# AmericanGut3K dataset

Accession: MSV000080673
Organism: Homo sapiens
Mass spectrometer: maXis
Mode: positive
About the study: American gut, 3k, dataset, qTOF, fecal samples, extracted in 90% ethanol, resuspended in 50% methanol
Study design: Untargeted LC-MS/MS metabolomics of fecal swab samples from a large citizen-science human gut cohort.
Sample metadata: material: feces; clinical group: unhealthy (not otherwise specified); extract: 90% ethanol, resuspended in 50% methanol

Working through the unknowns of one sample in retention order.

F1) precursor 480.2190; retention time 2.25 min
86.096 92 C5H12N+
164.106 105 C10H14NO+
194.117 86 C11H16NO2+
196.134 86
205.089 69
212.128 195 C11H18NO3+
213.127 97 C15H17O+
230.138 577 C11H20NO4+
279.133 102
283.095 119
307.127 74
318.168 80 C18H24NO4+
396.177 999 C18H26N3O7+
397.180 217
408.176 306 C19H26N3O7+
426.187 385 C19H28N3O8+
427.188 78
444.198 363 C19H30N3O9+
445.202 111
462.208 553 C19H32N3O10+
463.212 129
480.219 563 C19H34N3O11+ (precursor)
Assignment: Ion C19H34N3O11+, likely [M+H]+ of C19H33N3O11; structure open.
Ranked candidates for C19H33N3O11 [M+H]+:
- CC(C)CC(NCC(=O)C(O)C(O)C(O)CO)C(=O)NC(CC(=O)O)C(=O)NC(C)C(=O)O (in silico), p=0.12
- none of these, p=0.88

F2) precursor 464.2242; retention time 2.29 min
132.065 440 C5H10NO3+
143.116 69
156.064 67 C7H10NO3+
174.075 278 C7H12NO4+
188.070 156 C11H10NO2+
205.097 138 C11H13N2O2+
221.128 641 C12H17N2O2+
249.123 293 C13H17N2O3+
251.137 163 C13H19N2O3+
269.148 511 C13H21N2O4+
270.152 90
279.132 173
287.163 171 C18H23O3+
297.144 238 C14H21N2O5+
302.173 136 C18H24NO3+
315.154 158 C14H23N2O6+
380.181 999 C18H26N3O6+
381.188 150 C18H27N3O6+•
410.194 313
428.204 188
446.215 302
464.224 224 C19H34N3O10+ (precursor)
Assignment: Ion C19H34N3O10+, likely [M+H]+ of C19H33N3O10; structure open.
Ranked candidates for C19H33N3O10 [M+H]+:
- CCC(C)C(NC(=O)CNCC(=O)C(O)C(O)C(O)CO)C(=O)N1CC(O)CC1C(=O)O (in silico), p=0.05
- CC(C)CC(NC(=O)CNCC(=O)C(O)C(O)C(O)CO)C(=O)N1CC(O)CC1C(=O)O (in silico), p=0.05
- none of these, p=0.90

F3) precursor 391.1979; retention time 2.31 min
84.080 117 C5H10N+
120.081 33 C8H10N+
129.102 155 C6H13N2O+
130.066 56
130.085 78 C6H12NO2+
147.111 70
157.075 29 C10H9N2+
164.105 23 C8H12N4+•
175.086 195 C10H11N2O+
196.134 25
203.081 156 C11H11N2O2+
212.128 24 C11H18NO3+
230.138 65 C11H20NO4+
231.170 18 C11H23N2O3+
245.092 221 C13H13N2O3+
246.095 29
309.180 64 C16H25N2O4+
355.185 20
357.203 89
373.191 29
375.214 69
391.197 999 C19H27N4O5+ (precursor)
Assignment: Ion C19H27N4O5+, likely [M+H]+ of C19H26N4O5; structure open.
Ranked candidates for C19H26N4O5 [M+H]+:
- NCCCCC(NC(=O)CC1NC(=O)C(Cc2ccccc2)NC1=O)C(=O)O (in silico), p=0.15
- none of these, p=0.85

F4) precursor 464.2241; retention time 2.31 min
132.065 511 C5H10NO3+
138.054 84 C7H8NO2+
174.076 324 C7H12NO4+
221.128 773 C12H17N2O2+
222.131 101
249.123 335 C13H17N2O3+
251.138 246 C13H19N2O3+
269.149 749 C13H21N2O4+
270.153 99
279.135 206
287.160 235 C13H23N2O5+
297.145 191
302.169 77 C13H24N3O5+
315.157 130 C17H21N3O3+•
380.182 999 C18H26N3O6+
381.184 219
410.192 263 C19H28N3O7+
411.192 91
428.205 191
446.212 262 C19H32N3O9+
447.220 89
464.222 225 C19H34N3O10+ (precursor)
Assignment: Ion C19H34N3O10+, likely [M+H]+ of C19H33N3O10; structure open.
Ranked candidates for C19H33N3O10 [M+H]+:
- CCC(C)C(NC(=O)CNCC(=O)C(O)C(O)C(O)CO)C(=O)N1CC(O)CC1C(=O)O (in silico), p=0.05
- CC(C)CC(NC(=O)CNCC(=O)C(O)C(O)C(O)CO)C(=O)N1CC(O)CC1C(=O)O (in silico), p=0.05
- none of these, p=0.90

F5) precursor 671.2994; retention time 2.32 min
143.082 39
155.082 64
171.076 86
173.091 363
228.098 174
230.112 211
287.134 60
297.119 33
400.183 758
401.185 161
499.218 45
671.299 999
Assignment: Formula candidates: C31H47N2O14+ (92% of fragment height); C35H47N2O9S+ (100% of fragment height).

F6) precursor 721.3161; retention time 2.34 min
165.102 183 C9H13N2O+
171.077 52
183.074 54
189.088 321 C8H9N6+
190.090 47
266.114 135
267.113 42
268.128 73
286.139 971
287.143 140
333.157 186
379.164 176
408.188 149
417.198 73
418.170 50
436.183 275
437.181 62
456.206 170
533.235 105
553.261 356
554.265 69
721.316 999 C31H45N8O12+ (precursor)
Assignment: Ion C31H45N8O12+, likely [M+H]+ of C31H44N8O12; structure open.
Ranked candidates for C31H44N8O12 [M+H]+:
- O=C(O)CNC(=O)C1CC(O)CN1C(=O)C1CCCN1C(=O)CNC(=O)C1CC(O)CN1C(=O)C1CCCN1C(=O)CNC(=O)C1CCC(=O)N1 (in silico), p=0.10
- none of these, p=0.90

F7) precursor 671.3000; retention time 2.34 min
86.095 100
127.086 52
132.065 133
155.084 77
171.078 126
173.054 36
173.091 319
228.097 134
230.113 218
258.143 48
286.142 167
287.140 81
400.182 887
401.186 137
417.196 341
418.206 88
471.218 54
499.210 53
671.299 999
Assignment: Fragments with one fitting formula: 132.065 C5H10NO3+, 127.086 C6H11N2O+, 86.095 C5H12N+.

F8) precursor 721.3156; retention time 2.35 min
165.103 91
171.075 96 C7H11N2O3+
183.075 49 C8H11N2O3+
189.087 287
190.091 46
211.107 67 C10H15N2O3+
266.112 158
268.129 83
286.139 999
287.143 248
333.154 149
379.159 178
408.190 128
417.197 141
436.180 146
437.185 57
456.215 96
458.225 49
533.232 168
553.262 284
554.263 91
721.314 890 C31H45N8O12+ (precursor)
Assignment: Ion C31H45N8O12+, likely [M+H]+ of C31H44N8O12; structure open.
Ranked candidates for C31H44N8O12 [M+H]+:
- O=C(O)CNC(=O)C1CC(O)CN1C(=O)C1CCCN1C(=O)CNC(=O)C1CC(O)CN1C(=O)C1CCCN1C(=O)CNC(=O)C1CCC(=O)N1 (in silico), p=0.10
- none of these, p=0.90

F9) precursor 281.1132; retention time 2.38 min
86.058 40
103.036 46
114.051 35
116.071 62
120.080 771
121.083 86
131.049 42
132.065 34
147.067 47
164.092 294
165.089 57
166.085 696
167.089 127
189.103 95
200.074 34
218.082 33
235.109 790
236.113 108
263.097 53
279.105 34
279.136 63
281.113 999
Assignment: Composition C13H17N2O5+; not identified further. A better scan would help confirm this.

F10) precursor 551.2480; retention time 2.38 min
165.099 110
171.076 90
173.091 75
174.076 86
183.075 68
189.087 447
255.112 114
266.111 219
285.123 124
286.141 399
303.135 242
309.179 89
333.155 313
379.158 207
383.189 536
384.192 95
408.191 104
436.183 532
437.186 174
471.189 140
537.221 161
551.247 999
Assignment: Fragments with one fitting formula: 173.091 C7H13N2O3+.

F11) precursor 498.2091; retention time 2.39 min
120.081 236 C8H10N+
132.065 268 C5H10NO3+
138.054 108 C7H8NO2+
174.076 207 C7H12NO4+
189.089 111 C10H11N3O+•
210.089 164 C14H12NO+
255.114 586
256.118 111
283.109 150
285.123 243 C16H17N2O3+
303.133 398 C16H19N2O4+
313.118 113
321.143 110 C16H21N2O5+
331.127 182 C17H19N2O5+
414.165 999 C21H24N3O6+
415.170 175
444.176 178 C22H26N3O7+
462.185 165 C22H28N3O8+
478.182 166
480.197 212 C22H30N3O9+
496.190 226
498.205 136 C22H32N3O10+ (precursor)
Assignment: Tentative composition C22H32N3O10+.

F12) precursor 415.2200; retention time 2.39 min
86.096 785 C5H12N+
132.065 999 C5H10NO3+
133.067 45
143.081 113 C6H11N2O2+
145.060 111 C5H9N2O3+
171.076 244 C7H11N2O3+
173.056 156 C6H9N2O4+
241.118 45 C11H17N2O4+
245.150 124 C11H21N2O4+
256.163 42 C12H22N3O3+
258.145 311 C11H20N3O4+
284.162 301
286.141 727
287.144 41
415.218 393 C18H31N4O7+ (precursor)
Assignment: Ion C18H31N4O7+, likely [M+H]+ of C18H30N4O7; structure open. Class: Carboxylic acids and derivatives. A better scan would help confirm this.
Ranked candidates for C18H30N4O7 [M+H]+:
- CC(C)CC(NC(=O)CNC(=O)C1CC(O)CN1)C(=O)N1CC(O)CC1C(=O)O (in silico), p=0.07
- CC(=O)NC(C)C(=O)NCC(=O)NC(CC(C)C)C(=O)N1CC(O)CC1C(=O)O (in silico), p=0.03
- none of these, p=0.90

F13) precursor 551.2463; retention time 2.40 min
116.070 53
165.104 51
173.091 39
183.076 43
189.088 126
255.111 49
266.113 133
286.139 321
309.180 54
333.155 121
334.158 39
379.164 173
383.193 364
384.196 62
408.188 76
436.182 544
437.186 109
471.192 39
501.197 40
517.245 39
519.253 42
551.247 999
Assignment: Formula candidates: C24H35N6O9+ (93% of fragment height). Fragments with one fitting formula: 173.091 C7H13N2O3+, 116.070 C5H10NO2+.

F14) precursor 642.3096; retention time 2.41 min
127.086 47 C6H11N2O+
155.081 48 C7H11N2O2+
169.132 93 C9H17N2O+
173.054 23 C6H9N2O4+
217.119 110
224.103 35
242.118 19
252.096 23
254.149 26 C12H20N3O3+
256.130 26 C12H14N7+
270.107 61
274.141 84
341.182 81
369.176 64
398.204 51
399.202 19
426.195 111
427.203 24
470.260 85
523.257 19 C21H39N4O11+
624.306 19
642.309 999 C27H44N7O11+ (precursor)
Assignment: Ion C27H44N7O11+, likely [M+H]+ of C27H43N7O11; structure open.

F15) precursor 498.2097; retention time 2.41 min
120.079 90
132.065 389 C5H10NO3+
156.066 117 C10H8N2+•
174.076 255 C7H12NO4+
177.101 95 C10H13N2O+
189.088 69
255.113 544 C15H15N2O2+
256.118 136
283.107 381
285.122 228 C16H17N2O3+
303.134 489 C16H19N2O4+
313.125 101
331.124 116 C14H21NO8+•
349.145 128 C13H23N3O8+•
414.165 999 C21H24N3O6+
415.169 330
444.180 227
462.186 179 C22H28N3O8+
463.187 68
480.199 150
481.202 81
498.212 171 C22H32N3O10+ (precursor)
Assignment: Tentative composition C22H32N3O10+.

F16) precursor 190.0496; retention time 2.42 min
116.050 53
144.044 306 C9H6NO+
162.054 807 C9H8NO2+
171.063 52
172.040 57
190.050 999 C10H8NO3+ (precursor)
Assignment: [M+H]+ of C10H7NO3, probably Kynurenic acid, O=C(O)c1cc(=O)c2ccccc2[nH]1.
Ranked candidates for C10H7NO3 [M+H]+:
- Kynurenic acid, O=C(O)c1cc(=O)c2ccccc2[nH]1, p=0.78
- 8-hydroxy-2-quinolinecarboxylic acid, O=C(O)c1ccc2cccc(O)c2n1, p=0.05
- none of these, p=0.17

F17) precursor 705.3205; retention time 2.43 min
173.090 52 C7H13N2O3+
183.076 48 C8H11N2O3+
189.088 285 C8H9N6+
252.137 68 C17H18NO+
266.112 394 C12H16N3O4+
267.114 102
270.146 107 C13H16N7+
286.140 963
287.140 137
335.169 106
363.166 134
383.191 50
392.191 114
402.176 50
420.188 276
421.190 71
436.179 75
440.214 121
517.239 88
537.265 353
538.269 88
705.320 999 C31H45N8O11+ (precursor)
Assignment: Ion C31H45N8O11+, likely [M+H]+ of C31H44N8O11; structure open.

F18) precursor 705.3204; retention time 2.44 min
155.083 40
173.092 81 C7H13N2O3+
183.073 59
189.086 171 C7H13N2O4+
266.113 288
270.145 247
271.146 37
286.140 602
287.143 122
333.157 67
335.169 69
363.164 71
392.190 64
420.189 119 C24H26N3O4+
421.191 40
436.181 64
440.210 95
517.241 92
518.245 49
537.266 319
538.274 57
705.321 999 C31H45N8O11+ (precursor)
Assignment: Ion C31H45N8O11+, likely [M+H]+ of C31H44N8O11; structure open.

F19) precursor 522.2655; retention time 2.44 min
86.097 123 C5H12N+
164.106 136 C10H14NO+
189.083 96
194.119 138
196.134 112
212.128 300 C11H18NO3+
230.139 718 C11H20NO4+
231.141 121
248.147 154 C11H22NO5+
277.190 301 C16H25N2O2+
305.185 160
325.137 136
325.217 149
438.224 999 C21H32N3O7+
439.227 228
450.219 148 C19H34N2O10+•
468.234 447 C22H34N3O8+
469.234 134
486.250 215
504.254 536 C22H38N3O10+
505.256 90
522.264 652 C22H40N3O11+ (precursor)
Assignment: Tentative composition C22H40N3O11+.

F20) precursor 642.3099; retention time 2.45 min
132.065 53 C5H10NO3+
155.080 105 C5H9N5O+•
164.108 69
169.133 111 C9H17N2O+
189.084 63
215.141 59 C13H17N3+•
217.115 69
224.101 49 C10H14N3O3+
264.127 63
270.110 89 C16H16NO3+
274.142 96 C16H20NO3+
341.183 94 C20H25N2O3+
369.178 85 C21H25N2O4+
394.230 84
398.205 62 C22H28N3O4+
424.252 53
426.197 80
470.253 77 C16H36N7O9+
604.262 52
622.305 52
640.330 119
642.310 999 C27H44N7O11+ (precursor)
Assignment: Ion C27H44N7O11+, likely [M+H]+ of C27H43N7O11; structure open. A better scan would help confirm this.

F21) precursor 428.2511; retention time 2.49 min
86.095 294 C5H12N+
98.098 183
120.080 88 C8H10N+
133.060 193 C4H9N2O3+
155.081 88 C7H11N2O2+
155.116 530 C8H15N2O+
169.133 280 C9H17N2O+
183.111 999 C9H15N2O2+
184.117 102
197.128 110 C10H17N2O2+
246.141 147
264.121 168 C14H18NO4+
268.201 139 C14H26N3O2+
296.199 331
297.196 107
312.154 105 C14H22N3O5+
329.182 115
343.166 226
391.184 182
409.198 101
426.202 180
428.249 862 C19H34N5O6+ (precursor)
Assignment: Ion C19H34N5O6+, likely [M+H]+ of C19H33N5O6; structure open. Class: Carboxylic acids and derivatives.

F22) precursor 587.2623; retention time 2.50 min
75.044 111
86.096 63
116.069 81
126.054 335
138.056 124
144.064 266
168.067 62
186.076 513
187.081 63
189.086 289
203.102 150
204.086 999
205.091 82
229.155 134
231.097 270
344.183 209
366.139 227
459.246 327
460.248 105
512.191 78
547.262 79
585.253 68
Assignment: Fragments with one fitting formula: 144.064 C6H10NO3+, 116.069 C5H10NO2+, 86.096 C5H12N+, 75.044 C3H7O2+.
